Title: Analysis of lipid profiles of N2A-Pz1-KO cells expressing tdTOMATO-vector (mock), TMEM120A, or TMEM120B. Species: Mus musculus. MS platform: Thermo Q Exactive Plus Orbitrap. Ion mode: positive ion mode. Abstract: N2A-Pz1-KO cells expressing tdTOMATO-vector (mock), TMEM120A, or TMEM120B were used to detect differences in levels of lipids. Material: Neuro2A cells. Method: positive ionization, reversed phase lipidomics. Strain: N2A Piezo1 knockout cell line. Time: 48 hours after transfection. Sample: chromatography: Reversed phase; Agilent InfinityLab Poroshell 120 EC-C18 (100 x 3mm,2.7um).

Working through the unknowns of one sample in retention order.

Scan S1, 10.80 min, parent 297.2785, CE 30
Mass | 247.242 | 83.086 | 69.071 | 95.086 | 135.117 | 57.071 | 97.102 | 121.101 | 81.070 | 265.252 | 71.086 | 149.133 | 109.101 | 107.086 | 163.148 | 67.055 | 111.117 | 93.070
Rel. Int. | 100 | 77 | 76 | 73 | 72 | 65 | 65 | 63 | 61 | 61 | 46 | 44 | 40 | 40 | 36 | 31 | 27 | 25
assignment | C18H31+ (CH6O2 lost) | C6H11+ | C5H9+ | C7H11+ | C10H15+ | C4H9+ | C7H13+ | C9H13+ | C6H9+ | C18H33O+ (CH4O lost) | C5H11+ | C11H17+ | C8H13+ | C8H11+ | C12H19+ | C5H7+ | C8H15+ | C7H9+
Call: Tentatively the lipid FA 18:1 methyl ester (C19H36O2, [M+H]+). (p = 0.65)

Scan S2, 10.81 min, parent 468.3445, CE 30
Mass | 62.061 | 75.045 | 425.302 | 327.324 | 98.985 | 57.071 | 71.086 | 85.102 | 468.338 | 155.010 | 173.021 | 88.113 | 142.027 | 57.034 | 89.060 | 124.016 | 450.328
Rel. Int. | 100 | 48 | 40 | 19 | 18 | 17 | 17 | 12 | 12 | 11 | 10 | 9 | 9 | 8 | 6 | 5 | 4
assignment | C2H8NO+ | C3H7O2+ | - | - | H4O4P+ | C4H9+ | C5H11+ | C6H13+ | - | C3H8O5P+ | C3H10O6P+ | C5H14N+ | C2H9NO4P+ | C3H5O+ | - | C2H7NO3P+ | -
Call: Tentatively the lipid LPE O-18:0 (C23H50NO6P, [M+H]+). (p = 0.67)

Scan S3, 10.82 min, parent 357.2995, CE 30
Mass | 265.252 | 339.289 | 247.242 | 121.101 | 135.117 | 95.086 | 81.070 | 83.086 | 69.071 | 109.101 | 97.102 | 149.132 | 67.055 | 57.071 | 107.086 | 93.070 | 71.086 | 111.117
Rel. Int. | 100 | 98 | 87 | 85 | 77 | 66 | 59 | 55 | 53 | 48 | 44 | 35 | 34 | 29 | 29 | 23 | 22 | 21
assignment | - | - | - | C9H13+ | C10H15+ | C7H11+ | C6H9+ | C6H11+ | C5H9+ | C8H13+ | C7H13+ | C11H17+ | C5H7+ | C4H9+ | C8H11+ | C7H9+ | C5H11+ | C8H15+
Call: Ion formula C21H41O4+; adduct and structure open. Class: Glycerolipids. (p = 1.00)

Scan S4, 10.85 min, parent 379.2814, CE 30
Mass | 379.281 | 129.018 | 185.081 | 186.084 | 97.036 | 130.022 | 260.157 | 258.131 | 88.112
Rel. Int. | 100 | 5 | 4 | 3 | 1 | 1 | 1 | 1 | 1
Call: Ion formula C21H40NaO4+; adduct and structure open. Another ion of the same compound would help confirm this.

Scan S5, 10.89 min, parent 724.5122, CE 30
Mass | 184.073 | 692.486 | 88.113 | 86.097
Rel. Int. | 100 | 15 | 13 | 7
assignment | C5H15NO4P+ | C36H71NO9P+ (CH4O lost) | - | -
Call: Ion formula probably C37H75NO10P+. This spectrum alone may not be enough to confirm it. (p = 0.68)

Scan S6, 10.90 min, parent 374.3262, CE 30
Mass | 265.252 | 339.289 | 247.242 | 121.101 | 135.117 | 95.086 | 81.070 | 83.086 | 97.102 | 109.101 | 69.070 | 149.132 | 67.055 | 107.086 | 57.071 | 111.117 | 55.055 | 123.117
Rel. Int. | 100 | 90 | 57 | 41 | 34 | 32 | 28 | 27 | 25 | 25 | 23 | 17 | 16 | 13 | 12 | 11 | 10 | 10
assignment | - | - | C18H31+ | C9H13+ | C10H15+ | C7H11+ | C6H9+ | C6H11+ | C7H13+ | C8H13+ | C5H9+ | C11H17+ | C5H7+ | C8H11+ | C4H9+ | C8H15+ | C4H7+ | C9H15+
Call: Ion formula C21H44NO4+; adduct and structure open. Class: Glycerolipids. (p = 1.00)

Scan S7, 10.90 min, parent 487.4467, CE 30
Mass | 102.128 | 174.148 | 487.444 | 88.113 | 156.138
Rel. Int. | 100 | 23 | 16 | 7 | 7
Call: Ranked ion formulas (unconfirmed): C28H59N2O4+ (53% of fragment height). If C28H59N2O4+: peaks explained: 156.138 C9H18NO+, 102.128 C6H16N+, 88.113 C5H14N+. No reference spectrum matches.

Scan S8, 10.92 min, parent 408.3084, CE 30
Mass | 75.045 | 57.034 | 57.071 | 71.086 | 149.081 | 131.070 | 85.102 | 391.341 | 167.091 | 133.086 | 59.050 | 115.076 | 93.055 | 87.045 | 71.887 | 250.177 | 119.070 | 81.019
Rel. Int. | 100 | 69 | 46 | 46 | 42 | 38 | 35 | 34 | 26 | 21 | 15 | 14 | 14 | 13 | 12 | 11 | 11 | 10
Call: Small ions: 133.086 C6H13O3+, 131.070 C6H11O3+, 119.070 C5H11O3+, 115.076 C6H11O2+, 93.055 C3H9O3+, 87.045 C4H7O2+, 85.102 C6H13+, 75.045 C3H7O2+. Formula: undetermined. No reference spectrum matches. The spectrum may be mixed.

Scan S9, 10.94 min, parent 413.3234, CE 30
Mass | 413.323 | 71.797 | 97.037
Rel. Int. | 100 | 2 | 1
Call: Ion formula C22H46NaO5+; adduct and structure open. Another ion of the same compound would help confirm this.

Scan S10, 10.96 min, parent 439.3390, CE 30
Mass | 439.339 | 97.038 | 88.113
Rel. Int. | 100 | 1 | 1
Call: Ion formula C24H48NaO5+; adduct and structure open. Another ion of the same compound would help confirm this.

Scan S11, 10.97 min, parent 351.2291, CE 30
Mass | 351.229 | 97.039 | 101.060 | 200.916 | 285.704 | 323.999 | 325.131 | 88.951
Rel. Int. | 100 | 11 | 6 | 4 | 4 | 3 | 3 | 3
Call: Ion formula probably C22H32NaO2+. Another ion of the same compound would help confirm this.

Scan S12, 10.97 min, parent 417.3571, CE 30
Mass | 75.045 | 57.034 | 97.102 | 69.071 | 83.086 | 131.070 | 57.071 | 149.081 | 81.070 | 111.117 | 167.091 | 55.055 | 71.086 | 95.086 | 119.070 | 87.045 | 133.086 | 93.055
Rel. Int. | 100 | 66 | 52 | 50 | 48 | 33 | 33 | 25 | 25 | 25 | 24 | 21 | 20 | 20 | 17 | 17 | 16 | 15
assignment | C3H7O2+ | C3H5O+ | C7H13+ | C5H9+ | C6H11+ | C6H11O3+ | C4H9+ | C6H13O4+ | C6H9+ | C8H15+ | C6H15O5+ | C4H7+ | C5H11+ | C7H11+ | C5H11O3+ | C4H7O2+ | - | C3H9O3+
Call: C24H49O5+; most likely C24H48O5 as [M+H]+. No structure assigned. Class: Glycerolipids. (p = 0.87).
Chance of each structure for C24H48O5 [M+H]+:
- CCCCCCCCC=CCCCCCCCCOCC(O)COCC(O)CO, p=0.44
- CCCCCCCCC=CCCCCCCCCOC(CO)COCC(O)CO, p=0.12
- other, p=0.44

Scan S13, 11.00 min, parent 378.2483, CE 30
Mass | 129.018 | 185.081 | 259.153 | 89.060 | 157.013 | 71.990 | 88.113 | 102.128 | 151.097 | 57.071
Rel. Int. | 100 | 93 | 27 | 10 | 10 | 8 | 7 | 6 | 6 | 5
assignment | C5H5O4+ | C9H13O4+ | - | C4H9O2+ | C6H5O5+ | - | - | - | C6H15O4+ | C4H9+
Call: Likely Tributyl citrate, CCCCOC(=O)CC(O)(CC(=O)OCCCC)C(=O)OCCCC or a close isomer (C18H32O7, [M+NH4]+). (p = 0.81).
Chance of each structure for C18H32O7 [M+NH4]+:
- Tributyl citrate, CCCCOC(=O)CC(O)(CC(=O)OCCCC)C(=O)OCCCC, p=0.39
- tris(2-methylpropyl) 2-hydroxypropane-1,2,3-tricarboxylate, CC(C)COC(=O)CC(O)(CC(=O)OCC(C)C)C(=O)OCC(C)C, p=0.04
- other, p=0.57

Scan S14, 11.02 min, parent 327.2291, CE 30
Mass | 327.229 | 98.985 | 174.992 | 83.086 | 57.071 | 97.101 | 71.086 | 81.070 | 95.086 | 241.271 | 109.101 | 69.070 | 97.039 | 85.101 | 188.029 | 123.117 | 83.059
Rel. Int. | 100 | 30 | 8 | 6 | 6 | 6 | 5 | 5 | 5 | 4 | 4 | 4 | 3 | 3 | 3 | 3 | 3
assignment | precursor | - | - | C6H11+ | C4H9+ | C7H13+ | C5H11+ | C6H9+ | C7H11+ | - | C8H13+ | C5H9+ | - | C6H13+ | - | C9H15+ | -
Call: Ion formula probably C20H32NaO2+. Another ion of the same compound would help confirm this. (p = 0.70)

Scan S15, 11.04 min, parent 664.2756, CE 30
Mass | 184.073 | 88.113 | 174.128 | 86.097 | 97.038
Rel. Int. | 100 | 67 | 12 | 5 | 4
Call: Small ions: 174.128 C12H16N+, 88.113 C5H14N+, 86.097 C5H12N+. Formula: undetermined. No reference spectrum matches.

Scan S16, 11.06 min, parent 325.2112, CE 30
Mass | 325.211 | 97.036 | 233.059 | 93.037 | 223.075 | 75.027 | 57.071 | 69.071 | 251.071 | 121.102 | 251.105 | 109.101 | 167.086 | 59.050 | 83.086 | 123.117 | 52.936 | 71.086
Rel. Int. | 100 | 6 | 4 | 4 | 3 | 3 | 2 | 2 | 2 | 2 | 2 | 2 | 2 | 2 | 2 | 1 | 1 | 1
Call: Small ions: 123.117 C9H15+, 121.102 C9H13+, 109.101 C8H13+, 71.086 C5H11+, 69.071 C5H9+, 59.050 C3H7O+. Formula: undetermined. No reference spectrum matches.

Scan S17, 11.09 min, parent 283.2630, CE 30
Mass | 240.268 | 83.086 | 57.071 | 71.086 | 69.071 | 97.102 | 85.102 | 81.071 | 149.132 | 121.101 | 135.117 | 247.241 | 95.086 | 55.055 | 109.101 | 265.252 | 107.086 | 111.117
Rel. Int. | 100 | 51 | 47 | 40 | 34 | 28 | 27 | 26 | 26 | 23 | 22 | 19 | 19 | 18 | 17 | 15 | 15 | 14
assignment | - | C6H11+ | C4H9+ | C5H11+ | C5H9+ | C7H13+ | C6H13+ | C6H9+ | C11H17+ | C9H13+ | C10H15+ | - | C7H11+ | C4H7+ | C8H13+ | - | C8H11+ | C8H15+
Call: Ion formula C18H35O2+; adduct and structure open. (p = 0.93)

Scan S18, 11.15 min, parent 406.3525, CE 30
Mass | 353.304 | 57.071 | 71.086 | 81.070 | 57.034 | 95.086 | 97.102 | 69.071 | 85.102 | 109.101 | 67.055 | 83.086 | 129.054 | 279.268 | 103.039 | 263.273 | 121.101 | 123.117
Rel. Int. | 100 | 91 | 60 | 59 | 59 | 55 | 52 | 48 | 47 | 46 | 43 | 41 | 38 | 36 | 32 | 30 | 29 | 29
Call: Small ions: 123.117 C9H15+, 121.101 C9H13+, 109.101 C8H13+, 103.039 C4H7O3+, 97.102 C7H13+, 95.086 C7H11+, 85.102 C6H13+, 83.086 C6H11+, 81.070 C6H9+. Formula: undetermined. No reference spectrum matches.

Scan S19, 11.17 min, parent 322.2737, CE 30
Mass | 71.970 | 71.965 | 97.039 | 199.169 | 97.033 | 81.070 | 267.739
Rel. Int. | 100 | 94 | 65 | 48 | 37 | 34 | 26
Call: Ion formula probably C20H36NO2+. Some main peaks are unassigned, so the spectrum may be mixed.

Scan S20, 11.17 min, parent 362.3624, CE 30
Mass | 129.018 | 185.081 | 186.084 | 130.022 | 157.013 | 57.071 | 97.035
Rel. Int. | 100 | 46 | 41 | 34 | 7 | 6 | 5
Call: Small ions: 157.013 C6H5O5+, 129.018 C5H5O4+. Formula: undetermined. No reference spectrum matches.

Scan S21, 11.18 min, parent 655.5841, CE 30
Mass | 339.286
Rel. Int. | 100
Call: Ion formula C38H80NaO6+; adduct and structure open. Another ion of the same compound would help confirm this.

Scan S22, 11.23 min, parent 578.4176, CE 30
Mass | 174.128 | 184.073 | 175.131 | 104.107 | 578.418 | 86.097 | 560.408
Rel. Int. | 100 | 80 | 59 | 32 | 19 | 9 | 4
assignment | C12H16N+ | C5H15NO4P+ | - | C5H14NO+ | precursor | C5H12N+ | C30H59NO6P+ (H2O lost)
Call: Likely the lipid LPC 22:1 (C30H60NO7P, [M+H]+). (p = 0.87) The spectrum may be mixed.

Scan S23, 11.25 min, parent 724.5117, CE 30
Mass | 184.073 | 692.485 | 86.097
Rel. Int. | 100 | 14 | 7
assignment | C5H15NO4P+ | - | -
Call: Ion formula probably C37H75NO10P+. This spectrum alone may not be enough to confirm it. (p = 0.79)

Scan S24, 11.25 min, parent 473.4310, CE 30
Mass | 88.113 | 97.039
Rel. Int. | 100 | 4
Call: Small ions: 88.113 C5H14N+. Ranked ion formulas (unconfirmed): C27H57N2O4+ (53% of fragment height). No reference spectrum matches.

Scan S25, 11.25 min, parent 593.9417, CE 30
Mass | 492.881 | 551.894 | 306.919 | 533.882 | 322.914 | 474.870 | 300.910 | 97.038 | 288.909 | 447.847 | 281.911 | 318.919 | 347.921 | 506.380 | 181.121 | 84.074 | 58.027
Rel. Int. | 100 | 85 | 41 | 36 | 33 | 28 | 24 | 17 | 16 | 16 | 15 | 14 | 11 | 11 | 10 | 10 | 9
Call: Likely inorganic or metal-containing ion. (p = 0.80)
